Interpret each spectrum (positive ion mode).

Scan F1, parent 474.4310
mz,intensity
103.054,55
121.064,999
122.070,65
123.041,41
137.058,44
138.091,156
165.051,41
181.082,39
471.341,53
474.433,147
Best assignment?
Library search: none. Formula candidates: C31H56NO2+ (score 0.74, explains 42%). If right, neutral C31H55NO2, [M+H]+. If C31H56NO2+: main product ions: 138.091 C8H12NO+, 121.064 C8H9O+, 103.054 C8H7+. Retention time: 634 s.

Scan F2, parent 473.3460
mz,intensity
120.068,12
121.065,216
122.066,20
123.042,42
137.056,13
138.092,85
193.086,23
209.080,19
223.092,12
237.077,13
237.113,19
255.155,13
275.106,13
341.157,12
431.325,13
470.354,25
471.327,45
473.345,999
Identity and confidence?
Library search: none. No confident formula. Fragments with one fitting formula: 138.092 C8H12NO+, 121.065 C8H9O+. Retention time: 636 s.

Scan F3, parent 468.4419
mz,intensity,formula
116.071,999,C5H10NO2+
117.075,52,
118.087,146,C5H12NO2+
123.042,116,
137.057,100,
179.068,46,
181.084,104,
183.063,47,
195.098,46,
197.077,49,
207.100,44,
209.079,108,
211.098,43,
223.095,66,
235.131,54,
237.109,79,
239.087,49,
251.124,61,
267.118,60,
293.134,47,
339.181,50,
466.426,110,
Identity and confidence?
[M+H]+ of C29H57NO3; a weak lead is 2-(octadecanoylamino)undecanoic acid, CCCCCCCCCCCCCCCCCC(=O)NC(CCCCCCCCC)C(=O)O or something close to it. Likely class: Carboxylic acids and derivatives. (p = 0.50). Retention time: 650 s.

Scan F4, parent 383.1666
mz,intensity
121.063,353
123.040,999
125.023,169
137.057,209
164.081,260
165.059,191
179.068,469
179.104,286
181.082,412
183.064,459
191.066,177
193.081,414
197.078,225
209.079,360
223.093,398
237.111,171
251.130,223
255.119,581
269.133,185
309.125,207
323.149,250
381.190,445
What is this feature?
Best ion formula, uncertain: C17H28NaO8+. This scan alone may not settle the call. Retention time: 660 s.

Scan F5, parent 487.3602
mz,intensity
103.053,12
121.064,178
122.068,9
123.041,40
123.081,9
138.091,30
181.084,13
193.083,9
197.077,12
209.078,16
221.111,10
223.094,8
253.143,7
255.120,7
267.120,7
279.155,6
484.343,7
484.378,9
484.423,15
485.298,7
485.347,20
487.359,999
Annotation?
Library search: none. No confident formula. Fragments with one fitting formula: 138.091 C8H12NO+, 103.053 C8H7+. Retention time: 662 s.

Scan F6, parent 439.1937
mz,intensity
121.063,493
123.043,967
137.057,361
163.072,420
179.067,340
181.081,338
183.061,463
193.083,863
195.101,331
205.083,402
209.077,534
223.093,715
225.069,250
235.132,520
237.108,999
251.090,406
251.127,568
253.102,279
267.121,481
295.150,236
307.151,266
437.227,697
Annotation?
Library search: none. No confident formula. Neutral losses: C5H8O4 to 307.151. Retention time: 663 s.

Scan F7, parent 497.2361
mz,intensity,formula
121.062,194,C6H10NaO+
123.042,583,
144.080,999,
165.050,162,
179.069,239,C10H11O3+
181.084,445,
193.080,177,
195.097,323,
209.077,318,
223.095,294,C12H15O4+
235.127,320,
237.109,409,
237.146,162,C12H22NaO3+
251.127,194,C14H19O4+
253.106,343,C13H17O5+
255.119,187,C11H20NaO5+
295.152,189,C16H23O5+
309.167,281,C15H26NaO5+ (loss of C8H12O5)
367.174,188,C19H27O7+ (loss of C4H11NaO3)
437.247,164,
495.249,196,
497.229,175,C23H38NaO10+ precursor
Identity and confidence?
C23H38NaO10+; most likely C23H38O10 as [M+Na]+. No structure assigned. This scan alone may not settle the call. (p = 0.84). Retention time: 664 s.

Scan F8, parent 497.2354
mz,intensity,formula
123.041,999,
137.057,318,C6H10NaO2+
144.080,467,
179.068,398,
181.083,817,
193.081,371,
195.100,400,C11H15O3+
197.076,420,
209.079,640,
223.093,348,C10H16NaO4+
235.132,242,C14H19O3+
237.113,497,
239.090,268,C12H15O5+
251.087,330,C11H16NaO5+
251.124,653,C12H20NaO4+
253.107,241,C13H17O5+
267.122,370,C14H19O5+
293.138,326,C16H21O5+
307.151,343,C15H24NaO5+ (loss of C8H14O5)
367.170,423,C17H28NaO7+ (loss of C6H10O3)
495.213,234,
495.256,582,
Best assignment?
Best ion formula, uncertain: C23H38NaO10+. (p = 0.65). Retention time: 668 s.

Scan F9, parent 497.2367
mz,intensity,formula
121.062,224,C6H10NaO+
123.040,999,
137.056,317,C6H10NaO2+
144.081,568,
150.060,207,
163.071,218,
177.088,243,C9H14NaO2+
181.081,496,
193.084,454,
195.099,343,C9H16NaO3+
209.077,435,
235.095,229,C13H15O4+
235.129,258,C12H20NaO3+
237.110,465,
251.090,255,C13H15O5+
253.105,595,C13H17O5+
295.154,206,C16H23O5+
311.147,228,C16H23O6+ (loss of C7H15NaO4)
323.141,255,
369.190,213,C19H29O7+ (loss of C4H9NaO3)
495.259,348,
495.439,462,
What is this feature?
C23H38NaO10+; most likely C23H38O10 as [M+Na]+. No structure assigned. This scan alone may not settle the call. (p = 0.85). Retention time: 669 s.

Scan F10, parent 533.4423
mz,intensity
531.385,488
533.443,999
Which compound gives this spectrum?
Best ion formula, uncertain: C34H58N2NaO+. This ion alone may not settle the call. Retention time: 675 s.

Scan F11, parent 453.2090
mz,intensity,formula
123.042,999,
137.055,839,
163.072,378,C8H12NaO2+
165.051,339,C7H10NaO3+
179.070,347,C10H11O3+
181.085,750,
191.069,422,C11H11O3+
197.077,347,
209.078,677,
223.102,400,
235.133,470,C14H19O3+
237.109,316,
239.085,291,C19H11+
251.130,425,
253.140,409,C12H22NaO4+
255.119,392,C11H20NaO5+ (loss of C10H14O4)
267.119,744,C12H20NaO5+ (loss of C9H14O4)
281.137,277,C15H21O5+ (loss of C6H13NaO4)
295.152,403,
395.203,316,
451.259,593,
453.207,741,C21H34NaO9+ precursor
Which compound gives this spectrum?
Best ion formula, uncertain: C21H34NaO9+. This scan alone may not settle the call. (p = 0.83). Retention time: 683 s.

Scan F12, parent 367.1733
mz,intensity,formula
88.075,246,
102.089,208,
121.063,142,
123.042,683,
163.072,150,C8H12NaO2+
164.079,179,
179.070,304,C10H11O3+ (loss of C7H17NaO4)
181.083,156,
183.062,287,C7H12NaO4+ (loss of C10H16O3)
193.084,272,
209.079,250,
214.219,134,
221.116,210,C13H17O3+ (loss of C4H11NaO4)
237.110,999,
265.143,185,C15H21O4+ (loss of C2H7NaO3)
307.153,268,C17H23O5+ (loss of H5NaO2)
307.186,134,
309.166,170,C15H26NaO5+ (loss of C2H2O2)
365.156,232,
365.194,328,
365.236,145,
367.171,167,C17H28NaO7+ precursor
Which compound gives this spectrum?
Best ion formula, uncertain: C17H28NaO7+. The call may need more than this one scan. (p = 0.68). Retention time: 683 s.

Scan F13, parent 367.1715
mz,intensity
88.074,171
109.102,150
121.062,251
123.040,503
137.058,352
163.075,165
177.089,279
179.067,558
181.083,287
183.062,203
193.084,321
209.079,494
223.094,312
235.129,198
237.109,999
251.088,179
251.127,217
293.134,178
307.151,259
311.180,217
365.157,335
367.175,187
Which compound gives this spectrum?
Best ion formula, uncertain: C19H23N6S+. This scan alone may not settle the call. Much of the strong signal is not assigned to this ion. Retention time: 688 s.

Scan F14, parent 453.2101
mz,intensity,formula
123.043,991,
137.058,440,
163.072,329,C8H12NaO2+
165.054,296,C9H9O3+
179.105,758,C11H15O2+
181.082,999,
193.082,714,C9H14NaO3+
195.102,285,
197.082,377,
209.075,519,
221.116,472,C13H17O3+
223.093,388,C10H16NaO4+
237.108,866,
249.151,318,
255.120,369,C11H20NaO5+ (loss of C10H14O4)
263.162,290,C16H23O3+ (loss of C5H11NaO6)
267.122,557,C14H19O5+ (loss of C7H15NaO4)
279.125,329,
295.156,282,
323.145,372,C15H24NaO6+ (loss of C6H10O3)
451.248,535,
453.208,353,C21H34NaO9+ precursor
What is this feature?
Best ion formula, uncertain: C21H34NaO9+. (p = 0.54). Retention time: 690 s.

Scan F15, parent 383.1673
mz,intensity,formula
121.062,246,C6H10NaO+
123.040,999,
137.057,455,C6H10NaO2+
163.074,229,
179.069,315,C10H11O3+
179.099,223,
181.082,230,
183.062,211,C7H12NaO4+
193.082,192,C9H14NaO3+ (loss of C8H14O5)
195.095,219,
197.074,232,
209.081,490,
223.094,309,C10H16NaO4+ (loss of C7H12O4)
235.129,280,C12H20NaO3+ (loss of C5H8O5)
237.109,379,
255.121,674,C13H19O5+ (loss of C4H9NaO3)
267.120,232,C12H20NaO5+ (loss of C5H8O3)
293.173,277,
295.145,209,
323.147,259,
381.185,459,
383.164,325,C17H28NaO8+ precursor
Best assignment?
Best ion formula, uncertain: C17H28NaO8+. (p = 0.69). Retention time: 693 s.

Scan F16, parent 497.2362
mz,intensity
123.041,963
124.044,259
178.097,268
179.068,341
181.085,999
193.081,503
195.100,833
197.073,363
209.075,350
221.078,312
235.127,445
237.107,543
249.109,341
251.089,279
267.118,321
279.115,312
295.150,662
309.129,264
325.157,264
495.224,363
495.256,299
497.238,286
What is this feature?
Ion formula C23H38NaO10+; adduct and structure open. This scan alone may not settle the call. Retention time: 700 s.

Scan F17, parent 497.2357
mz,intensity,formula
123.041,941,
137.056,638,C6H10NaO2+
139.034,353,
165.052,394,C7H10NaO3+
166.058,343,
181.082,999,
193.086,588,C11H13O3+
195.101,600,C11H15O3+
197.079,386,C10H13O4+
205.085,361,C12H13O3+
209.078,648,
223.096,484,C12H15O4+
235.130,638,C12H20NaO3+
237.112,694,
251.124,759,C12H20NaO4+
267.120,462,C12H20NaO5+
309.162,439,
311.144,353,
325.166,431,
494.567,389,
495.249,689,
497.233,444,C23H38NaO10+ precursor
What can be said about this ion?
Best ion formula, uncertain: C23H38NaO10+. (p = 0.67). Retention time: 704 s.

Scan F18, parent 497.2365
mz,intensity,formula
123.042,999,
137.056,367,C6H10NaO2+
144.082,245,
163.070,256,
177.089,262,C11H13O2+
181.082,484,
195.098,378,C9H16NaO3+
197.078,375,C8H14NaO4+
209.078,504,
211.095,293,
221.113,221,C11H18NaO3+
223.094,345,C10H16NaO4+
225.078,223,
235.128,295,
237.114,278,
251.091,307,C13H15O5+
251.124,256,C12H20NaO4+
253.104,307,C11H18NaO5+
295.152,235,
309.163,250,
495.259,305,
497.238,256,C23H38NaO10+ precursor
Best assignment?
C23H38NaO10+; most likely C23H38O10 as [M+Na]+. No structure assigned. This scan alone may not settle the call. (p = 0.86). Retention time: 706 s.

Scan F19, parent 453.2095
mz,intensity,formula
121.061,632,C6H10NaO+
123.042,643,
124.046,356,
137.058,268,C6H10NaO2+
179.069,723,C10H11O3+
179.103,270,C9H16NaO2+
181.083,492,
191.073,379,
193.083,384,C9H14NaO3+
194.086,305,
207.101,373,C12H15O3+
209.080,999,
223.095,566,C12H15O4+
235.128,646,
253.106,299,C13H17O5+
255.121,262,C13H19O5+ (loss of C8H15NaO4)
267.120,603,C12H20NaO5+ (loss of C9H14O4)
393.259,293,
395.198,268,
451.192,526,
451.256,427,
453.208,438,C21H34NaO9+ precursor
Which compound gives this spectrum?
Best ion formula, uncertain: C21H34NaO9+. (p = 0.84). Retention time: 709 s.

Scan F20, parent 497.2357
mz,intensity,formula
121.062,495,C6H10NaO+
123.042,999,
137.057,347,C6H10NaO2+
144.080,286,
163.073,347,C8H12NaO2+
179.106,364,C11H15O2+
181.085,592,
193.084,397,C9H14NaO3+
195.096,556,
209.078,491,
223.090,445,
237.109,688,
249.110,280,C14H17O4+
251.090,403,C13H15O5+
251.122,429,
253.105,441,C11H18NaO5+
253.142,361,C14H21O4+
255.124,541,
267.123,382,
295.154,619,C16H23O5+
495.249,493,
497.230,376,C23H38NaO10+ precursor
What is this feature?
C23H38NaO10+; most likely C23H38O10 as [M+Na]+. No structure assigned. This scan alone may not settle the call. (p = 0.87). Retention time: 713 s.

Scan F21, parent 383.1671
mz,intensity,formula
121.062,210,C6H10NaO+
123.040,999,
137.057,204,C6H10NaO2+
163.069,201,
164.078,212,
177.088,325,C9H14NaO2+
179.106,319,C11H15O2+
181.084,508,
183.062,456,C7H12NaO4+
193.079,226,
195.097,245,
197.080,312,C10H13O4+ (loss of C7H15NaO4)
209.080,723,
210.086,197,
221.114,238,C11H18NaO3+ (loss of C6H10O5)
235.093,214,C11H16NaO4+ (loss of C6H12O4)
237.109,586,
251.124,208,C12H20NaO4+ (loss of C5H8O4)
255.121,314,C13H19O5+ (loss of C4H9NaO3)
293.172,269,C15H26NaO4+ (loss of C2H2O4)
295.149,273,
381.193,393,
What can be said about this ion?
C17H28NaO8+; most likely C17H28O8 as [M+Na]+. No structure assigned. (p = 0.86). Retention time: 723 s.

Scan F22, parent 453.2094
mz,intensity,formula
121.062,991,C6H10NaO+
123.042,877,
137.057,472,C6H10NaO2+
179.068,999,C8H12NaO3+
193.084,468,C9H14NaO3+
197.076,927,
209.078,995,
221.116,557,C13H17O3+
223.097,460,
237.105,460,
251.127,582,C14H19O4+
255.122,489,C13H19O5+ (loss of C8H15NaO4)
263.124,590,C13H20NaO4+ (loss of C8H14O5)
267.120,856,C12H20NaO5+ (loss of C9H14O4)
277.149,485,
363.177,573,
378.205,455,
385.187,501,
450.256,468,
451.211,712,
451.261,557,
451.298,586,
Which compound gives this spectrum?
Best ion formula, uncertain: C21H34NaO9+. (p = 0.84). Retention time: 727 s.

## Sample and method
Instrument: maXis
Material: synthetic N-acyl amide mixture from C24:0 fatty acid
Method: LC-MS/MS positive mode, maXis Q-ToF
Run type: standard
Title: Synthetic mixtures of acyl amides
Keywords: acyl amides, lipid
